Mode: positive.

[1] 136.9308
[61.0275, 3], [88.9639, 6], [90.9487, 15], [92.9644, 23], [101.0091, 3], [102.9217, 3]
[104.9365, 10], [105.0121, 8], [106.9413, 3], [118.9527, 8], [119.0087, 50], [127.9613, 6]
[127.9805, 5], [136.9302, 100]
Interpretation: Reads as inorganic or metal-containing ion. (p = 0.80). Retention time: 18.4 min.

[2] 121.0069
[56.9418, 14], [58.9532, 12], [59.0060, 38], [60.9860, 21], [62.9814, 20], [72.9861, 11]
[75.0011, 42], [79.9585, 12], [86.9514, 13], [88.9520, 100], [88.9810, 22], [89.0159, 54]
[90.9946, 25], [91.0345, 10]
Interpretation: Neutral losses: CH4O to 88.9810, CH2O2 to 75.0011, C2H4O2 to 60.9860. No formula scored well. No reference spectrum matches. Retention time: 18.2 min.

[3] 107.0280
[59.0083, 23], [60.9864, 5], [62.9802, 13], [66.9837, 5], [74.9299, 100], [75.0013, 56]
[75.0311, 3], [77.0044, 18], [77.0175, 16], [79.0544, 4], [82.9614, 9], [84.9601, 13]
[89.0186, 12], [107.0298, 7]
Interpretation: Neutral losses: H2O to 89.0186, CH2O to 77.0175, CH4O to 75.0013. No formula scored well. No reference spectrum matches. Retention time: 18.1 min.

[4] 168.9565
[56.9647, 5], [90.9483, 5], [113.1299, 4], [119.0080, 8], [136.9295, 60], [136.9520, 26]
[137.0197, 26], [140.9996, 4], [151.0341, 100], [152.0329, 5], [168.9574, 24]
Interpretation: Reads as inorganic or metal-containing ion. A better scan would help confirm this. (p = 0.78). Retention time: 18.5 min.

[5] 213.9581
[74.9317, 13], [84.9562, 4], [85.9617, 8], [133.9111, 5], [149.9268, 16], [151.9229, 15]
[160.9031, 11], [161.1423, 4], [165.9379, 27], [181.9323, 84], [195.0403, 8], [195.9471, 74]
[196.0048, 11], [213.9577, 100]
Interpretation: Reads as inorganic or metal-containing ion. (p = 0.80). Retention time: 18.6 min.

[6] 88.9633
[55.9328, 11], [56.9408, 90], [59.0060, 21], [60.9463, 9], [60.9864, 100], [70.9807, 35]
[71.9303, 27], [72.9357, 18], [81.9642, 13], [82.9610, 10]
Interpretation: Reads as inorganic or metal-containing ion. (p = 0.80). Retention time: 18.6 min.

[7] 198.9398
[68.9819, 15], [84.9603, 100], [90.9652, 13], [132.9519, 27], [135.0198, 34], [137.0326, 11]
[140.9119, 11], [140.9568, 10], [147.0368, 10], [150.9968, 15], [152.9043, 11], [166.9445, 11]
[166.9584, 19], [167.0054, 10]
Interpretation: Reads as inorganic or metal-containing ion. (p = 0.65). Retention time: 18.2 min.

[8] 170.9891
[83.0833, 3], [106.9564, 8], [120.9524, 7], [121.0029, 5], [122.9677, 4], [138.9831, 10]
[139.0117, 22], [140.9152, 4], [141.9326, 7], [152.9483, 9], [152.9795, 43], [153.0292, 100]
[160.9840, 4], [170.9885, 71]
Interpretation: Reads as calcium adduct ion (CaC4H7N2OS+). (p = 0.69). Retention time: 18.4 min.

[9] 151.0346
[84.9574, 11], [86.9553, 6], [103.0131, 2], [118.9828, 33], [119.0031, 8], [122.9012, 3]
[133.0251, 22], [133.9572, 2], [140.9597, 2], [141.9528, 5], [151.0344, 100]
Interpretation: Best ion formula, uncertain: C3H7N2O5+. A better scan would help confirm this. Retention time: 18.1 min.

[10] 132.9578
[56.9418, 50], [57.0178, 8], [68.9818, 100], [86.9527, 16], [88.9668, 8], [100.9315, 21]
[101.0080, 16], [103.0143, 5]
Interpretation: Reads as inorganic or metal-containing ion. (p = 0.80). Retention time: 18.4 min.

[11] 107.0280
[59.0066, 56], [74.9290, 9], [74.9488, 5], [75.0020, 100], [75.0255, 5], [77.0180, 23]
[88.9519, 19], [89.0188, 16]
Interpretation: Neutral losses: CH2O to 77.0180, CH4O to 75.0020. No formula scored well. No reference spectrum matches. Retention time: 18.6 min.

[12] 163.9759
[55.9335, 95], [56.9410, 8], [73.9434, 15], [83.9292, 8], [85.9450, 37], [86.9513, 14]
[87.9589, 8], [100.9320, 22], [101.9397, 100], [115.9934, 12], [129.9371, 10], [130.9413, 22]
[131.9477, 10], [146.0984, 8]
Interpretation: Reads as inorganic or metal-containing ion. (p = 0.80). Retention time: 18.7 min.

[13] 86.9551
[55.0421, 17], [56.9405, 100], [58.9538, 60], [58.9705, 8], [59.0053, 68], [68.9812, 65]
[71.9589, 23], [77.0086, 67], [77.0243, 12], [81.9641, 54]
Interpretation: Reads as inorganic or metal-containing ion. (p = 0.65). Retention time: 18.3 min.

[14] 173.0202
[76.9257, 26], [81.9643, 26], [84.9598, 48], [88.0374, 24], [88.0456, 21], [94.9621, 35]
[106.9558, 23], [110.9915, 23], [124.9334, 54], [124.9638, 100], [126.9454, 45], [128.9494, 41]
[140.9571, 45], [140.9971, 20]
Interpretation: Best ion formula, uncertain: C3H10O6P+. Some main peaks are unassigned, so the spectrum may be mixed. Retention time: 18.1 min.

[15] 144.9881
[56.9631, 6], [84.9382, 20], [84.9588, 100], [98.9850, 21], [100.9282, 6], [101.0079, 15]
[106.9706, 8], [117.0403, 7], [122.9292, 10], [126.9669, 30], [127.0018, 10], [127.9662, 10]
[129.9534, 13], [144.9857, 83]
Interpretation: Reads as inorganic or metal-containing ion. (p = 0.65). Retention time: 18.1 min.

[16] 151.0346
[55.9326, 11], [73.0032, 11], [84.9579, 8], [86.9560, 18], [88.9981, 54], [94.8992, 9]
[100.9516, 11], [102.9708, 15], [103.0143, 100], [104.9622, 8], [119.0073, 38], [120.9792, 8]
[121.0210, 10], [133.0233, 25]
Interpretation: Neutral losses: H2O to 133.0233, CH4O to 119.0073. Tentative formulas, best first: C3H7N2O5+ 0.78. If right, neutral C3H6N2O5, [M+H]+. If C3H7N2O5+: assigned ions: 133.0233 C3H5N2O4+, 119.0073 C2H3N2O4+, 103.0143 C2H3N2O3+. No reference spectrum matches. Retention time: 18.6 min.

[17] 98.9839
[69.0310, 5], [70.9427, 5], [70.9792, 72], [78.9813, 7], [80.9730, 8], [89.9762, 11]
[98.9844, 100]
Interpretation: Reads as inorganic or metal-containing ion. A better scan would help confirm this. (p = 0.76). Retention time: 18.3 min.

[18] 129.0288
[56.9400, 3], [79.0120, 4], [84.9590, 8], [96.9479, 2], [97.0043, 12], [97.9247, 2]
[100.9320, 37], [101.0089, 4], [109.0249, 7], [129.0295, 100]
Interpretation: Reads as inorganic or metal-containing ion. (p = 0.80). Retention time: 18.4 min.

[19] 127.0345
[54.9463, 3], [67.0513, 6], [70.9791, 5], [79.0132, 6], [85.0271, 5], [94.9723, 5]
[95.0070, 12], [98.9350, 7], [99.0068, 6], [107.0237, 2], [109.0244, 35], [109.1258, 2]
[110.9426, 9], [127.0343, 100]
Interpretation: Reads as magnesium adduct ion (MgC3H7N2O2+). A better scan would help confirm this. (p = 0.55). Retention time: 18.1 min.

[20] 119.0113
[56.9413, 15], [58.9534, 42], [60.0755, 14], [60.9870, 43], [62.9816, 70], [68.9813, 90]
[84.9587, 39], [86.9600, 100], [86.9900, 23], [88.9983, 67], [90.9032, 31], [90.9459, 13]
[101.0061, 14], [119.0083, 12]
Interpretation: Reads as inorganic or metal-containing ion. (p = 0.80). Retention time: 18.7 min.

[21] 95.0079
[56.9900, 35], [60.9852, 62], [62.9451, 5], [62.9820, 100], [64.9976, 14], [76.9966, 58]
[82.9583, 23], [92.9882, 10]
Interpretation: Neutral losses: H2O to 76.9966, CH2O to 64.9976, CH4O to 62.9820. No formula scored well. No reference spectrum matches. Retention time: 18.6 min.

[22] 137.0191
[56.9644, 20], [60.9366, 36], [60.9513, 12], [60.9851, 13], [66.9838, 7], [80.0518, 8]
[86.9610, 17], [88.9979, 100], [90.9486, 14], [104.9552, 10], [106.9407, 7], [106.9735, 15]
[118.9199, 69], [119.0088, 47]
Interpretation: Reads as inorganic or metal-containing ion. (p = 0.80). Retention time: 18.4 min.

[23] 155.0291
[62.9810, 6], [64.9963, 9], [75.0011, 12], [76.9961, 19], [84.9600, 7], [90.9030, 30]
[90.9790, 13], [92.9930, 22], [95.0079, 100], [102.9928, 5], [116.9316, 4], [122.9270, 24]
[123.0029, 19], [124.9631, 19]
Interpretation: Neutral losses: CH4O to 123.0029, C2H4O2 to 95.0079. No formula scored well. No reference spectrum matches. Retention time: 18.7 min.

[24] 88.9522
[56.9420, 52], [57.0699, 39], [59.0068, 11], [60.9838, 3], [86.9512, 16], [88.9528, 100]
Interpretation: Reads as inorganic or metal-containing ion. (p = 0.80). Retention time: 18.1 min.

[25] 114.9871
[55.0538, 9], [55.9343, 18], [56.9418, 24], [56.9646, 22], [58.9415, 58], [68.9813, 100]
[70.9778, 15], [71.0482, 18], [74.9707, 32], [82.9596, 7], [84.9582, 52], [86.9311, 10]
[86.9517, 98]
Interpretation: Reads as inorganic or metal-containing ion. (p = 0.65). Retention time: 18.5 min.

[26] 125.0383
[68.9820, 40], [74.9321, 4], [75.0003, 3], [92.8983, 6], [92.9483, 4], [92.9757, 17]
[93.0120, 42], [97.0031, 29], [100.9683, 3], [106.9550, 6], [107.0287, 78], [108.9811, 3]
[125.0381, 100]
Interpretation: Reads as aluminium adduct ion (AlC2H10O4+). (p = 0.79). Retention time: 18.3 min.

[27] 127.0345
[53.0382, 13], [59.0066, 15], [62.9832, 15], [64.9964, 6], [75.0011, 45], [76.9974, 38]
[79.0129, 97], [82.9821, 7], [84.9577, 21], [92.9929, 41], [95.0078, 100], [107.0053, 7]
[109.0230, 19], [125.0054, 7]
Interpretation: Reads as magnesium adduct ion (MgC3H7N2O2+). (p = 0.71). Retention time: 18.6 min.

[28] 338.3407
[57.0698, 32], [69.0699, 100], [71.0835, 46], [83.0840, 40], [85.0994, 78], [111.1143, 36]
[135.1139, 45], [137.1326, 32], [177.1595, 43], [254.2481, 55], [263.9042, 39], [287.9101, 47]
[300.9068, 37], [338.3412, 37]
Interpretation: The ion is C22H44NO+. Some main peaks are unassigned, so the spectrum may be mixed. Retention time: 18.3 min.

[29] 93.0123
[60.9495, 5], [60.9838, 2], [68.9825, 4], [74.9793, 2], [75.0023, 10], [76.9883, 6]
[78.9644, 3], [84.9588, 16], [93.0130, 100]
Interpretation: Reads as inorganic or metal-containing ion. A better scan would help confirm this. (p = 0.76). Retention time: 18.2 min.

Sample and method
Organism: Mus musculus
Instrument: 6545 Q-TOF LC/MS
Preparation in this study: BALF extracted with chloroform-methanol-water (1:3:1); LC-MS/MS on Agilent 6545 Q-TOF, Poroshell 120 SB-C18 column (2.1x100 mm, 2.7 um), positive mode.
This injection: extract: chloroform-methanol-water (1:3:1); latitude and longitude as deposited: 40.00 N, 83.02 W; material: bronchoalveolar lavage fluid; treatment: untreated; health: healthy
Title: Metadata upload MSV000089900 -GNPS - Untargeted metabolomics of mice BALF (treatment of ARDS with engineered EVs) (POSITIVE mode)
